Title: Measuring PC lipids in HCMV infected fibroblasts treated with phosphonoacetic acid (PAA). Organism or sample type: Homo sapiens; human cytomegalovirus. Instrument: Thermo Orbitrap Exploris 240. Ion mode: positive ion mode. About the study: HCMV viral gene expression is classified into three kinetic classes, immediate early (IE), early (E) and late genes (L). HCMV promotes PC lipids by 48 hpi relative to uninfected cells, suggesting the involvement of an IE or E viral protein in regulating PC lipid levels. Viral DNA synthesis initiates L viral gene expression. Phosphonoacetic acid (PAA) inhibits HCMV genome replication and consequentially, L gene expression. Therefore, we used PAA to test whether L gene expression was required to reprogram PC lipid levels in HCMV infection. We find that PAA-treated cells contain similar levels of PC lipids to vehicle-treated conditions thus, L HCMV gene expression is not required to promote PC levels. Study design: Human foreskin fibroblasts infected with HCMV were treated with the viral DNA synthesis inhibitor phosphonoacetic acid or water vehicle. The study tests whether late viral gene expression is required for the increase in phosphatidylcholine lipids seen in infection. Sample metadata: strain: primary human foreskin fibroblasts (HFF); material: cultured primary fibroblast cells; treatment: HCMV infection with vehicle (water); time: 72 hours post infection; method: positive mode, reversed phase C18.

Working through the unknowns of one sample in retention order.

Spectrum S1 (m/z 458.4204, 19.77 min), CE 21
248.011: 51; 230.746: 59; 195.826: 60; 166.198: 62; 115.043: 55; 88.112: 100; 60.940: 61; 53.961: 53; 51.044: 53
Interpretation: Ion formula probably C27H56NO4+. Some main peaks are unassigned, so the spectrum may be mixed.

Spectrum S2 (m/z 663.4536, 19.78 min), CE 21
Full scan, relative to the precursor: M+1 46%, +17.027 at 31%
663.453: 100 (precursor); 607.390: 52 (C38H56O4P+ loss of C4H8); 552.331: 3; 551.328: 62 (C34H48O4P+ loss of C8H16); 496.268: 3; 495.265: 55 (C30H40O4P+ loss of C12H24); 439.203: 7 (C26H32O4P+)
Interpretation: Likely Tris(2,4-di-tert-butylphenyl)phosphate, CC(C)(C)c1ccc(OP(=O)(Oc2ccc(C(C)(C)C)cc2C(C)(C)C)Oc2ccc(C(C)(C)C)cc2C(C)(C)C)c(C(C)(C)C)c1 or a close isomer (C42H63O4P, [M+H]+). Likely class: Organic phosphoric acids and derivatives. Confidence 0.74.
Possible structures for C42H63O4P [M+H]+ (probability): 0.39 Tris(2,4-di-tert-butylphenyl)phosphate, CC(C)(C)c1ccc(OP(=O)(Oc2ccc(C(C)(C)C)cc2C(C)(C)C)Oc2ccc(C(C)(C)C)cc2C(C)(C)C)c(C(C)(C)C)c1 | 0.04 tris(3,5-ditert-butylphenyl) phosphate, CC(C)(C)c1cc(OP(=O)(Oc2cc(C(C)(C)C)cc(C(C)(C)C)c2)Oc2cc(C(C)(C)C)cc(C(C)(C)C)c2)cc(C(C)(C)C)c1 | 0.57 other

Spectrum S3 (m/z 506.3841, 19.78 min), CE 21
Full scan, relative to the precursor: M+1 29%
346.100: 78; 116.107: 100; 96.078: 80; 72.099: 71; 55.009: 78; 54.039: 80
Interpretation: Ion formula probably C30H52NO5+. Some main peaks are unassigned, so the spectrum may be mixed.

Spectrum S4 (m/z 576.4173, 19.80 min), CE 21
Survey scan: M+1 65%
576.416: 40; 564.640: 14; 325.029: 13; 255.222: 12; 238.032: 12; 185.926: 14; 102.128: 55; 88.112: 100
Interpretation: No confident formula. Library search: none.

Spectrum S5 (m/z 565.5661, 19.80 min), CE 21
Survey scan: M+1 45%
565.566: 100 (precursor); 457.535: 3; 395.286: 3; 342.281: 3; 327.337: 14 (C20H43N2O+); 310.311: 29 (C20H40NO+); 309.327: 13 (C20H41N2+); 299.306: 19 (C18H39N2O+); 282.279: 27 (C18H36NO+); 281.295: 14 (C18H37N2+); 230.275: 2; 156.959: 3
Interpretation: Likely N-[2-(hexadecanoylamino)ethyl]octadecanamide, CCCCCCCCCCCCCCCCCC(=O)NCCNC(=O)CCCCCCCCCCCCCCC or a close isomer (C36H72N2O2, [M+H]+). Confidence 0.72.
Possible structures for C36H72N2O2 [M+H]+ (probability): 0.72 N-[2-(hexadecanoylamino)ethyl]octadecanamide, CCCCCCCCCCCCCCCCCC(=O)NCCNC(=O)CCCCCCCCCCCCCCC | 0.28 other

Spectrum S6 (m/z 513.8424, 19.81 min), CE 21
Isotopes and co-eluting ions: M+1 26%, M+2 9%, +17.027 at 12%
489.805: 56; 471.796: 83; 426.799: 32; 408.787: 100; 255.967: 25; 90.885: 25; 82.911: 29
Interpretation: Likely inorganic or metal-containing ion. A better scan would help confirm this. Confidence 0.78.

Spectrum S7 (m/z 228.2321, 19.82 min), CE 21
228.232: 100 (precursor); 168.175: 14 (C11H22N+ loss of C3H8O); 73.977: 3
Interpretation: Ion formula C14H30NO+; adduct and structure open. A better scan would help confirm this. Confidence 0.95.

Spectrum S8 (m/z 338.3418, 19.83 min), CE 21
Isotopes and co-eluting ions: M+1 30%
338.342: 100 (precursor); 321.315: 1 (C22H41O+ loss of NH3); 303.305: 1 (C22H39+ loss of H2O + NH3); 256.264: 8 (C16H34NO+ loss of C6H10); 202.090: 1; 83.086: 1 (C6H11+)
Interpretation: Ion C22H44NO+, likely [M+H]+ of C22H43NO; structure open. Confidence 0.88.

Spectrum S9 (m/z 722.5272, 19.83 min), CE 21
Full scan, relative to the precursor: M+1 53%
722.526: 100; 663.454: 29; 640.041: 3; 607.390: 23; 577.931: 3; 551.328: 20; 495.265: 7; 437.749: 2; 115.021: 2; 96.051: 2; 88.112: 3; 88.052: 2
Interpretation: Precursor loses C3H9N to 663.454. Tentative formulas, best first: C45H73NO4P+ 0.43. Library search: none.

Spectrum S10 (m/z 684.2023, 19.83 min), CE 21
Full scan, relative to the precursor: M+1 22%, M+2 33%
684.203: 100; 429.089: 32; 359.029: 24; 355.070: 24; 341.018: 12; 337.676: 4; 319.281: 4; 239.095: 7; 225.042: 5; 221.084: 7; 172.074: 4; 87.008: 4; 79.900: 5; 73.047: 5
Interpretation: Likely siloxane background ion. Confidence 0.95.

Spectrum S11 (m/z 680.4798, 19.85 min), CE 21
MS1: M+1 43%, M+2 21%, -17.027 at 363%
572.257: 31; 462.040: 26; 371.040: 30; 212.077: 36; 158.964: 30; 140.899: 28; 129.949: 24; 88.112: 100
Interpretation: Ion formula C42H67NO4P+; adduct and structure open. This ion alone may not settle the call.

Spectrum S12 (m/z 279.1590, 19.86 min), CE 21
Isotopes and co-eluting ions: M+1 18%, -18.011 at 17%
279.158: 6 (precursor); 167.034: 40 (C8H7O4+ loss of C8H16); 149.023: 100 (C8H5O3+ loss of C8H18O); 71.086: 9 (C5H11+); 57.070: 6 (C4H9+)
Interpretation: [M+H]+ of C16H22O4; best candidate, uncertain: MEHP, CCCCC(CC)COC(=O)c1ccccc1C(=O)O. Confidence 0.67.
Possible structures for C16H22O4 [M+H]+ (probability): 0.67 MEHP, CCCCC(CC)COC(=O)c1ccccc1C(=O)O | 0.04 Octyl hydrogen phthalate, CCCCCCCCOC(=O)c1ccccc1C(=O)O | 0.29 other

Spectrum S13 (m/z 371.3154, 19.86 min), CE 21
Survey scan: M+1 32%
371.315: 28 (precursor); 355.070: 19; 285.010: 17; 259.190: 18 (C14H27O4+ loss of C8H16); 149.982: 9; 147.065: 42 (C6H11O4+); 129.055: 100 (C6H9O3+); 111.044: 28 (C6H7O2+); 93.968: 8; 90.952: 9; 57.070: 11 (C4H9+)
Interpretation: Likely Di(2-ethylhexyl) adipate, CCCCC(CC)COC(=O)CCCCC(=O)OCC(CC)CCCC (C22H42O4, [M+H]+). Likely class: Fatty Acyls. Confidence 0.71.
Possible structures for C22H42O4 [M+H]+ (probability): 0.71 Di(2-ethylhexyl) adipate, CCCCC(CC)COC(=O)CCCCC(=O)OCC(CC)CCCC | 0.07 Dioctyl adipate, CCCCCCCCOC(=O)CCCCC(=O)OCCCCCCCC | 0.22 other

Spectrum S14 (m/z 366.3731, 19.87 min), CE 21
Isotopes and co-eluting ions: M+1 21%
366.373: 100 (precursor); 332.894: 1; 320.721: 1; 291.800: 1; 291.238: 1; 284.295: 9 (C18H38NO+ loss of C6H10); 186.958: 1; 74.878: 1
Interpretation: Ion formula probably C24H48NO+. Confidence 0.74.
Possible structures for C24H47NO [M+H]+ (probability): 0.12 N-cyclohexyloctadecanamide, CCCCCCCCCCCCCCCCCC(=O)NC1CCCCC1 | 0.88 other

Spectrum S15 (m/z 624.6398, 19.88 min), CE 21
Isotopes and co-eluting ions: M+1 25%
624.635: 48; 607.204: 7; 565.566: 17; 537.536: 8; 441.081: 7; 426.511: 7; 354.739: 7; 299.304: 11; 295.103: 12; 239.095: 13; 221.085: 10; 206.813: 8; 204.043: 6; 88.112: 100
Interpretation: Precursor loses C3H9N to 565.566. No confident formula. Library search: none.

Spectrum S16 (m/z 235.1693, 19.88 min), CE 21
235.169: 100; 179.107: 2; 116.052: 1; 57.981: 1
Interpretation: Ion formula probably C15H23O2+.

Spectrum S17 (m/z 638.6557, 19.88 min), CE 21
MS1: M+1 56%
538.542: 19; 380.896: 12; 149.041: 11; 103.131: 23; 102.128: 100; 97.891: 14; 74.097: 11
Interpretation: Tentative formulas, best first: C40H84N3O2+ 0.22. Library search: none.

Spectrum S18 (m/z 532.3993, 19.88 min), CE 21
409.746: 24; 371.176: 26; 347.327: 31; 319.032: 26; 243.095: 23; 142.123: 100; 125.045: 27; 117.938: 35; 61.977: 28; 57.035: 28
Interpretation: Ion formula probably C32H54NO5+. Some main peaks are unassigned, so the spectrum may be mixed. The spectrum may be mixed.

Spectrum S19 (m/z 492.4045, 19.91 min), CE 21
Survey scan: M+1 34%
492.404: 11 (precursor); 102.128: 100 (C6H16N+); 85.101: 5 (C6H13+)
Interpretation: [M+H]+ of C30H53NO4; best candidate, uncertain: CCCCCCNC(=O)CCC(C)C1CCC2C3C(O)CC4CC(O)CCC4(C)C3CC(O)C12C. Confidence 0.51.
Possible structures for C30H53NO4 [M+H]+ (probability): 0.51 CCCCCCNC(=O)CCC(C)C1CCC2C3C(O)CC4CC(O)CCC4(C)C3CC(O)C12C | 0.04 CCCCCCNC(=O)CCC(C)C1CCC2C3C(O)C(O)C4CC(O)CCC4(C)C3CCC12C (in silico) | 0.45 other

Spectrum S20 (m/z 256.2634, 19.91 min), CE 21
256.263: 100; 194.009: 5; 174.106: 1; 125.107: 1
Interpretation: Ion formula C16H34NO+; adduct and structure open. May be an in-source fragment. The spectrum may be mixed.

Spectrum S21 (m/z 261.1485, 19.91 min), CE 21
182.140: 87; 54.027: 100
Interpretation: Ion formula C16H21O3+; adduct and structure open. This ion alone may not settle the call.

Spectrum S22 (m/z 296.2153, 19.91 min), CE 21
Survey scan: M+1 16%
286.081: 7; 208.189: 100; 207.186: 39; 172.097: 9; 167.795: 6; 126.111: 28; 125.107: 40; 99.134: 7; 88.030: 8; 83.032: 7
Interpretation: No confident formula. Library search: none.

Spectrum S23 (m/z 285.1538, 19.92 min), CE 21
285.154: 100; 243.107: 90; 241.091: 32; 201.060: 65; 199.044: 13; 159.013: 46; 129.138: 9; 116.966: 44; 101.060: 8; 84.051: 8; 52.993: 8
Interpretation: Precursor loses C3H6 to 243.107. No confident formula. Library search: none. The spectrum may be mixed.

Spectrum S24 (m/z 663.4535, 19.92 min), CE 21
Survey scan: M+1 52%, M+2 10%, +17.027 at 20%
663.453: 100 (precursor); 607.391: 48 (C38H56O4P+ loss of C4H8); 551.328: 58 (C34H48O4P+ loss of C8H16); 496.270: 2; 495.266: 57 (C30H40O4P+ loss of C12H24); 439.204: 4 (C26H32O4P+)
Interpretation: Likely Tris(2,4-di-tert-butylphenyl)phosphate, CC(C)(C)c1ccc(OP(=O)(Oc2ccc(C(C)(C)C)cc2C(C)(C)C)Oc2ccc(C(C)(C)C)cc2C(C)(C)C)c(C(C)(C)C)c1 (C42H63O4P, [M+H]+). Likely class: Organic phosphoric acids and derivatives. Confidence 0.81.
Possible structures for C42H63O4P [M+H]+ (probability): 0.81 Tris(2,4-di-tert-butylphenyl)phosphate, CC(C)(C)c1ccc(OP(=O)(Oc2ccc(C(C)(C)C)cc2C(C)(C)C)Oc2ccc(C(C)(C)C)cc2C(C)(C)C)c(C(C)(C)C)c1 | 0.19 other

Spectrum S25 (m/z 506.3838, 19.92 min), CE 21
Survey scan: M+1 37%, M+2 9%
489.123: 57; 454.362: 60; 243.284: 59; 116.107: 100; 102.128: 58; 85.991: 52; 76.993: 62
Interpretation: Ion formula C30H52NO5+; adduct and structure open. A better scan would help confirm this. Some main peaks are unassigned, so the spectrum may be mixed.

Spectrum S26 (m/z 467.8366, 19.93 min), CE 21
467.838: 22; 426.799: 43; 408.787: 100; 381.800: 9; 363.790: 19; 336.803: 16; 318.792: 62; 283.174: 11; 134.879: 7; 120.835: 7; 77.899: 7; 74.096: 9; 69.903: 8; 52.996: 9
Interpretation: Likely inorganic or metal-containing ion. Confidence 0.80. The spectrum may be mixed.

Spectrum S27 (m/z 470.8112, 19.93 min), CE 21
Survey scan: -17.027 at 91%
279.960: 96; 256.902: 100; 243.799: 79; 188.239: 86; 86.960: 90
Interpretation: Likely inorganic or metal-containing ion. Confidence 0.65.

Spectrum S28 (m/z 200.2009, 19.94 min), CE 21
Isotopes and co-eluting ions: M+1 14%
200.201: 100 (precursor); 140.143: 32 (C9H18N+ loss of C3H8O)
Interpretation: Ion C12H26NO+, likely [M+H]+ of C12H25NO; structure open. Confidence 0.76.

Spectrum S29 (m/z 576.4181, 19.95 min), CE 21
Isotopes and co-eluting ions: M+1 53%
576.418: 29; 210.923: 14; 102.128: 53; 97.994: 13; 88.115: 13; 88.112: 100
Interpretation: No confident formula. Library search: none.
